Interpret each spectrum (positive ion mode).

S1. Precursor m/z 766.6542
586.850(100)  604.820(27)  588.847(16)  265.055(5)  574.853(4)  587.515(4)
Composition C46H88NO7+; not identified further. This scan alone may not settle the call. Much of the strong signal is not assigned to this ion. Eluted at 3718 s.

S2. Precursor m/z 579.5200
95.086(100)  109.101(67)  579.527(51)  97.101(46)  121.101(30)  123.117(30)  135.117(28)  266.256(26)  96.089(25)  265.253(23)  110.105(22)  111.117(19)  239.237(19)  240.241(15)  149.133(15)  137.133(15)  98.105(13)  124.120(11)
Low-mass fragments fit 149.133 C11H17+, 137.133 C10H17+, 135.117 C10H15+, 123.117 C9H15+, 121.101 C9H13+, 111.117 C8H15+, 109.101 C8H13+, 97.101 C7H13+, 95.086 C7H11+. Eluted at 3719 s.

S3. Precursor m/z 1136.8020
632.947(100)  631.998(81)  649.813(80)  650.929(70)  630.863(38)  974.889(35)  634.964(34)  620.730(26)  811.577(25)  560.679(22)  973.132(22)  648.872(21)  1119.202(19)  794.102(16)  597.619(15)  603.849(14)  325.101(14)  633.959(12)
Ion formula probably C60H112NO18+. The selected precursor is its M+2 isotope peak. Eluted at 3720 s.

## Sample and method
Source: Homo sapiens
Instrument: LTQ Orbitrap Velos
Treatment: icMERS-CoV infection
Time: 36 h
Method: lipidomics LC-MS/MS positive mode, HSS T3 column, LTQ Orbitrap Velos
Material: primary human airway epithelial cells
Dataset: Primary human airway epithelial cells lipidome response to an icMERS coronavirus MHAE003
